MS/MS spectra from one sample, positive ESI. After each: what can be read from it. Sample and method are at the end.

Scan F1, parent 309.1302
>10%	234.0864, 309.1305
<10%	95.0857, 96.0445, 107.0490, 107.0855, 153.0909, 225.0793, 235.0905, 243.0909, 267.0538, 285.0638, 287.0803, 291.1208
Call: Ion formula probably C14H22NaO6+. Observed at 2.2 min.
Fragment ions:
- 95.0857 = C7H11+
- 107.0490 = C7H7O+
- 107.0855 = C8H11+
- 153.0909 = C9H13O2+
- 291.1208 = C14H20NaO5+
- 309.1305 = C14H22NaO6+ (precursor)

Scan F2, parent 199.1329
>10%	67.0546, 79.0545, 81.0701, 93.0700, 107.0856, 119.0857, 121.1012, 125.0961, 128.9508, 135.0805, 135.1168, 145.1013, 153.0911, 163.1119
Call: Ion C11H19O3+, likely [M+H]+ of C11H18O3; structure open. Observed at 2.2 min.
Fragment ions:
- 67.0546 = C5H7+
- 79.0545 = C6H7+
- 81.0701 = C6H9+
- 93.0700 = C7H9+
- 107.0856 = C8H11+
- 119.0857 = C9H11+
- 125.0961 = C8H13O+
- 135.0805 = C9H11O+
- 135.1168 = C10H15+
- 145.1013 = C11H13+
- 153.0911 = C9H13O2+
- 163.1119 = C11H15O+

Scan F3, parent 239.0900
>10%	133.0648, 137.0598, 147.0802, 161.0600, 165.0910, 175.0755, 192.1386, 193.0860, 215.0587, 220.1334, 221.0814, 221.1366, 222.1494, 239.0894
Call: Ion formula C12H15O5+; adduct and structure open. A better scan would help confirm this. Observed at 2.2 min.

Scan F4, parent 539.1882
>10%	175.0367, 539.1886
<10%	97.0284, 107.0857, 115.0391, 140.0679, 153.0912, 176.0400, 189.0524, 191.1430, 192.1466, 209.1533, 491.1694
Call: Ion formula probably C27H32NaO10+. Observed at 2.2 min.
Structure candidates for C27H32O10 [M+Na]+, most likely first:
- 0.29 COc1cc(C(O)C(CO)Oc2ccc(C(O)C(CO)c3ccc(O)c(OC)c3)cc2OC)ccc1O
- 0.71 something else
Fragment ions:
- 107.0857 = C8H11+
- 175.0367 = C8H8NaO3+
- 191.1430 = C13H19O+
- 539.1886 = C27H32NaO10+ (precursor)

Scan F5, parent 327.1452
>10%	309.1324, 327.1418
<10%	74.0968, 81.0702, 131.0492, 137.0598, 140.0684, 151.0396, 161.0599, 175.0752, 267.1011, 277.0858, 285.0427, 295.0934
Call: Tentative formulas, best first: C17H19N4O3+, score 0.71. Top candidate: [M+H]+ of C17H18N4O3. If C17H19N4O3+: assigned ions: 309.1324 C17H17N4O2+, 175.0752 C11H11O2+, 161.0599 C10H9O2+, 151.0396 C8H7O3+, 137.0598 C8H9O2+, 131.0492 C9H7O+, 81.0702 C6H9+, 74.0968 C4H12N+. Observed at 2.1 min.

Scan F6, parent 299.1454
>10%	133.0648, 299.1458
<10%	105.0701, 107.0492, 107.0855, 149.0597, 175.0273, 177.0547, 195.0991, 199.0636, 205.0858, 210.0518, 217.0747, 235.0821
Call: Ion formula probably C13H24NaO6+. Another ion of the same compound would help confirm this. Observed at 2.3 min.
Fragment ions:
- 105.0701 = C8H9+
- 107.0492 = C7H7O+
- 107.0855 = C8H11+
- 133.0648 = C9H9O+
- 149.0597 = C9H9O2+
- 195.0991 = C9H16NaO3+
- 299.1458 = C13H24NaO6+ (precursor)

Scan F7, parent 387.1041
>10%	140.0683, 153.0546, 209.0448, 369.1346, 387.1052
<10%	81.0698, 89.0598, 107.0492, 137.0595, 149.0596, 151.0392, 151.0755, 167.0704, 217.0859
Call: Low-mass fragments fit 89.0598 C4H9O2+, 81.0698 C6H9+. Observed at 2.1 min.

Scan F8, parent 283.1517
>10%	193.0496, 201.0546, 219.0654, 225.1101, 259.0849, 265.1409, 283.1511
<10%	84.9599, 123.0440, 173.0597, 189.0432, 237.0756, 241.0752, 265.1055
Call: Ion formula probably C13H24NaO5+. A better scan would help confirm this. Observed at 2.1 min.

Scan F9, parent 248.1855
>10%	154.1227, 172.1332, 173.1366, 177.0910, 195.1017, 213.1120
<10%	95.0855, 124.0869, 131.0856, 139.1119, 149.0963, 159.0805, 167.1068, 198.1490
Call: Ion formula probably C12H26NO4+. Another ion of the same compound would help confirm this. Observed at 2.1 min.
Fragment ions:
- 95.0855 = C7H11+
- 131.0856 = C10H11+
- 139.1119 = C9H15O+
- 149.0963 = C10H13O+
- 154.1227 = C9H16NO+
- 167.1068 = C10H15O2+
- 172.1332 = C9H18NO2+
- 198.1490 = C11H20NO2+

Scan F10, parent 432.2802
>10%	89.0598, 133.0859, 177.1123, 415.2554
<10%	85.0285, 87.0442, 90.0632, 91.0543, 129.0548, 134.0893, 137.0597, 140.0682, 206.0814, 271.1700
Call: [M+NH4]+ of C18H38O10, probably Nonaethylene glycol, OCCOCCOCCOCCOCCOCCOCCOCCOCCO. Observed at 2.1 min.
Structure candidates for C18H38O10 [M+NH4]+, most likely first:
- 0.85 Nonaethylene glycol, OCCOCCOCCOCCOCCOCCOCCOCCOCCO
- 0.15 something else
Fragment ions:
- 85.0285 = C4H5O2+
- 87.0442 = C4H7O2+
- 89.0598 = C4H9O2+
- 91.0543 = C7H7+
- 129.0548 = C6H9O3+
- 137.0597 = C8H9O2+
- 177.1123 = C8H17O4+
- 206.0814 = C11H12NO3+
- 415.2554 = C18H39O10+

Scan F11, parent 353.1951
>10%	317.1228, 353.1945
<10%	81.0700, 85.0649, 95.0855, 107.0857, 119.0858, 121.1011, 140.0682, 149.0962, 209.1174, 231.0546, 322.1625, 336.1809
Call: Low-mass fragments fit 119.0858 C9H11+, 107.0857 C8H11+, 95.0855 C7H11+, 81.0700 C6H9+. Observed at 2.3 min.

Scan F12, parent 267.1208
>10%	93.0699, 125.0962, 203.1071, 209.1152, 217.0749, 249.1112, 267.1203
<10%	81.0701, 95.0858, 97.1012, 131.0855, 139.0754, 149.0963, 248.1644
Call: Ion formula probably C14H19O5+. Observed at 2.3 min.
Fragment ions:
- 81.0701 = C6H9+
- 93.0699 = C7H9+
- 95.0858 = C7H11+
- 97.1012 = C7H13+
- 125.0962 = C8H13O+
- 131.0855 = C10H11+
- 139.0754 = C8H11O2+
- 149.0963 = C10H13O+
- 203.1071 = C13H15O2+
- 249.1112 = C14H17O4+
- 267.1203 = C14H19O5+ (precursor)

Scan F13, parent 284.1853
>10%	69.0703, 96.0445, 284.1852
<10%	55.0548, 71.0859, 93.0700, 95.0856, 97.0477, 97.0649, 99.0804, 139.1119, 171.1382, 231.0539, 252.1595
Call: Ion formula probably C15H26NO4+. Observed at 2.3 min.
Fragment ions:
- 69.0703 = C5H9+
- 95.0856 = C7H11+
- 96.0445 = C5H6NO+
- 99.0804 = C6H11O+
- 171.1382 = C10H19O2+
- 252.1595 = C14H22NO3+
- 284.1852 = C15H26NO4+ (precursor)

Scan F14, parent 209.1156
>10%	149.0599, 163.1118, 167.0705, 209.1151
<10%	85.0286, 93.0700, 121.0648, 131.0856, 145.1012, 163.0756, 173.0962, 177.0548, 191.0703, 191.1067
Call: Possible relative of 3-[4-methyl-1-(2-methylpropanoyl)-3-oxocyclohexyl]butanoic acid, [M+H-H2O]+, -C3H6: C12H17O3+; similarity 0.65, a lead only. Tentative formulas, best first: C12H17O3+, score 0.81. If C12H17O3+: peaks explained: 191.1067 C12H15O2+, 173.0962 C12H13O+, 167.0705 C9H11O3+, 163.1118 C11H15O+, 163.0756 C10H11O2+, 149.0599 C9H9O2+, 145.1012 C11H13+, 131.0856 C10H11+, 121.0648 C8H9O+, 93.0700 C7H9+, 85.0286 C4H5O2+. Neutral losses: H2O to 191.1067. Observed at 2.3 min.

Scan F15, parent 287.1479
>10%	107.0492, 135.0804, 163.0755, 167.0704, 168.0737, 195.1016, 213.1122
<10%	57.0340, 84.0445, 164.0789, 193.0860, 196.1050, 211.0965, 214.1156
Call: Ion C14H23O6+, likely [M+H]+ of C14H22O6; structure open. Observed at 2.2 min.
Structure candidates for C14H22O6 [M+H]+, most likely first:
- 0.14 COc1cc(CCCO)cc(OC)c1OC(CO)CO
- 0.86 something else
Fragment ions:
- 107.0492 = C7H7O+
- 135.0804 = C9H11O+
- 167.0704 = C9H11O3+
- 193.0860 = C11H13O3+
- 195.1016 = C11H15O3+
- 211.0965 = C11H15O4+
- 213.1122 = C11H17O4+

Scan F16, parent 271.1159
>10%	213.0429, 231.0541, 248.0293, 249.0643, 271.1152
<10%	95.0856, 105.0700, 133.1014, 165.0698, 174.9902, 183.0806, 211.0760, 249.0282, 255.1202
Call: Ion formula C11H20NaO6+; adduct and structure open. Another ion of the same compound would help confirm this. Observed at 2.3 min.

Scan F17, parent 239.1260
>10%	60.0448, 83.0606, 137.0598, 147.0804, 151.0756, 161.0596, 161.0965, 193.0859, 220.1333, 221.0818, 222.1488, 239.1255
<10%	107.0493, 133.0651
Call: Ion formula probably C11H20NaO4+. Another ion of the same compound would help confirm this. Observed at 2.2 min.

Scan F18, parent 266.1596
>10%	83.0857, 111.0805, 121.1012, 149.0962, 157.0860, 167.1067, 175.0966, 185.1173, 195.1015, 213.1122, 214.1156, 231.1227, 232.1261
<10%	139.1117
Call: A weak lead: MG 8:1;O2, C11H20O6, [M+NH4]+. Observed at 2.2 min.
Fragment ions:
- 83.0857 = C6H11+
- 111.0805 = C7H11O+
- 139.1117 = C9H15O+
- 149.0962 = C10H13O+
- 157.0860 = C8H13O3+
- 167.1067 = C10H15O2+
- 175.0966 = C8H15O4+
- 185.1173 = C10H17O3+
- 195.1015 = C11H15O3+
- 213.1122 = C11H17O4+
- 231.1227 = C11H19O5+

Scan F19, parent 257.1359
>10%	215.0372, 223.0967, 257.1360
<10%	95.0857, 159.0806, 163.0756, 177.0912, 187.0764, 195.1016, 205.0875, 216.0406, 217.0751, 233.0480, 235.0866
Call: Ion formula C11H22NaO5+; adduct and structure open. Another ion of the same compound would help confirm this. Observed at 2.3 min.

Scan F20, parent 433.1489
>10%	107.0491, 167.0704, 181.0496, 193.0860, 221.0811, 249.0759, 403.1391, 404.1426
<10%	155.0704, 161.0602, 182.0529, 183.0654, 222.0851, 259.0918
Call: Ion C22H25O9+, likely [M+H]+ of C22H24O9; structure open. Observed at 2.3 min.
Structure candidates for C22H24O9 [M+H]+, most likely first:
- 0.18 C=C(C(=O)c1cc(OC)c(O)c(OC)c1)C(CO)C(=O)c1cc(OC)c(O)c(OC)c1
- 0.09 COc1cc(C2OC(=O)C3C(c4cc(OC)c(O)c(OC)c4)OCC23)cc(OC)c1O (in silico)
- 0.73 something else
Fragment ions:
- 107.0491 = C7H7O+
- 155.0704 = C8H11O3+
- 161.0602 = C10H9O2+
- 167.0704 = C9H11O3+
- 181.0496 = C9H9O4+
- 183.0654 = C9H11O4+
- 193.0860 = C11H13O3+
- 221.0811 = C12H13O4+
- 249.0759 = C13H13O5+
- 403.1391 = C21H23O8+

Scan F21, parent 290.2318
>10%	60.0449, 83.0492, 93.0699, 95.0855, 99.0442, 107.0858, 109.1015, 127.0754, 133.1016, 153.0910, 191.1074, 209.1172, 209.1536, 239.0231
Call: Tentative formulas, best first: C15H32NO4+, score 0.52. If C15H32NO4+: fragment formulas: 209.1536 C13H21O2+, 153.0910 C9H13O2+, 127.0754 C7H11O2+, 109.1015 C8H13+, 107.0858 C8H11+, 99.0442 C5H7O2+, 95.0855 C7H11+, 93.0699 C7H9+, 83.0492 C5H7O+. Observed at 2.2 min.

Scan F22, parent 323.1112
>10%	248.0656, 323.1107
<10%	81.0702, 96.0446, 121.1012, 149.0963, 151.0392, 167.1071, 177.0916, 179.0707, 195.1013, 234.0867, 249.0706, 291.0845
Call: Ion formula probably C14H20NaO7+. A better scan would help confirm this. Observed at 2.3 min.
Fragment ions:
- 81.0702 = C6H9+
- 149.0963 = C10H13O+
- 151.0392 = C8H7O3+
- 167.1071 = C10H15O2+
- 177.0916 = C11H13O2+
- 179.0707 = C10H11O3+
- 195.1013 = C11H15O3+
- 291.0845 = C13H16NaO6+
- 323.1107 = C14H20NaO7+ (precursor)

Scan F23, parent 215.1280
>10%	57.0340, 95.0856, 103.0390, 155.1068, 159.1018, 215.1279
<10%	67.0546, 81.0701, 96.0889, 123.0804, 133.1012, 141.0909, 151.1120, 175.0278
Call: Ion C11H19O4+, likely [M+H]+ of C11H18O4; structure open. Observed at 2.3 min.
Fragment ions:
- 57.0340 = C3H5O+
- 67.0546 = C5H7+
- 81.0701 = C6H9+
- 95.0856 = C7H11+
- 103.0390 = C4H7O3+
- 123.0804 = C8H11O+
- 141.0909 = C8H13O2+
- 151.1120 = C10H15O+
- 155.1068 = C9H15O2+
- 159.1018 = C8H15O3+
- 215.1279 = C11H19O4+ (precursor)

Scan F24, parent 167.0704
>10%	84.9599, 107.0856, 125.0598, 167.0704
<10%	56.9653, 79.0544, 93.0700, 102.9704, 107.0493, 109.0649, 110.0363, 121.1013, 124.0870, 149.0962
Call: Ion C9H11O3+, likely [M+H]+ of C9H10O3; structure open. Observed at 2.3 min.
Structure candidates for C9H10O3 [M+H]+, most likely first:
- 0.06 3-phenyllactic acid, O=C(O)C(O)Cc1ccccc1
- 0.04 3-[5-(hydroxymethyl)furan-2-yl]-2-methylprop-2-enal, CC(C=O)=Cc1ccc(CO)o1
- 0.90 something else
Fragment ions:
- 79.0544 = C6H7+
- 93.0700 = C7H9+
- 107.0493 = C7H7O+
- 109.0649 = C7H9O+
- 125.0598 = C7H9O2+
- 167.0704 = C9H11O3+ (precursor)

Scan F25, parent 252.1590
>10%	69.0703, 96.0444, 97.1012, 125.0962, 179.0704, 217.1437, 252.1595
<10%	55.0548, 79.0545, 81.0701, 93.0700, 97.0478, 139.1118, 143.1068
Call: Ion C14H22NO3+, likely [M+H]+ of C14H21NO3; structure open. Observed at 2.3 min.
Fragment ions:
- 55.0548 = C4H7+
- 69.0703 = C5H9+
- 79.0545 = C6H7+
- 81.0701 = C6H9+
- 93.0700 = C7H9+
- 96.0444 = C5H6NO+
- 97.1012 = C7H13+
- 125.0962 = C8H13O+
- 139.1118 = C9H15O+
- 143.1068 = C8H15O2+
- 179.0704 = C10H11O3+
- 252.1595 = C14H22NO3+ (precursor)

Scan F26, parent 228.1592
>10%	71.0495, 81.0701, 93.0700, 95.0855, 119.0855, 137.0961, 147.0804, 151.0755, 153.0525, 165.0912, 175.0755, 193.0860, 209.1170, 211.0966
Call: Ion C12H22NO3+, likely [M+NH4]+ of C12H18O3; structure open. Observed at 2.2 min.
Fragment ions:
- 71.0495 = C4H7O+
- 81.0701 = C6H9+
- 93.0700 = C7H9+
- 95.0855 = C7H11+
- 119.0855 = C9H11+
- 137.0961 = C9H13O+
- 147.0804 = C10H11O+
- 151.0755 = C9H11O2+
- 165.0912 = C10H13O2+

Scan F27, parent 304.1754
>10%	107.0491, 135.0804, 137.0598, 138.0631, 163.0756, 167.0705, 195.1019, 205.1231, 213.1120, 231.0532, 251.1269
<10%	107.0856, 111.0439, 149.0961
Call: Ion formula probably C14H26NO6+. Observed at 2.3 min.
Fragment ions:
- 107.0491 = C7H7O+
- 107.0856 = C8H11+
- 111.0439 = C6H7O2+
- 135.0804 = C9H11O+
- 137.0598 = C8H9O2+
- 149.0961 = C10H13O+
- 163.0756 = C10H11O2+
- 167.0705 = C9H11O3+
- 195.1019 = C11H15O3+
- 205.1231 = C13H17O2+
- 213.1120 = C11H17O4+
- 251.1269 = C14H19O4+

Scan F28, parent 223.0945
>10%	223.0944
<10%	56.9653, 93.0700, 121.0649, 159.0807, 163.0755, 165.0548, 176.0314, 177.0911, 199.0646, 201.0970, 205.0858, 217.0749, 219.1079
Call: Low-mass fragments fit 93.0700 C7H9+. Observed at 2.3 min.

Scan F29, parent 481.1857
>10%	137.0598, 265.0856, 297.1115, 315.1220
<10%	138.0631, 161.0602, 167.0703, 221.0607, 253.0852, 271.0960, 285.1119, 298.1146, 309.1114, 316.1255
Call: Ion formula probably C27H29O8+. Observed at 2.2 min.
Fragment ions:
- 137.0598 = C8H9O2+
- 265.0856 = C17H13O3+
- 285.1119 = C17H17O4+
- 297.1115 = C18H17O4+
- 315.1220 = C18H19O5+

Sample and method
Organism: Mus musculus
Mass spectrometer: Q Exactive
Preparation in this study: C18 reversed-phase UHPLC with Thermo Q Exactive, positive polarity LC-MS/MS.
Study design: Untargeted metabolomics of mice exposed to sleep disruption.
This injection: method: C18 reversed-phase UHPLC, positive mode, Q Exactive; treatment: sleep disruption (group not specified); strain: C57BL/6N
Dataset: ONR MouseStudy
Tags: Sleep disruption
Repository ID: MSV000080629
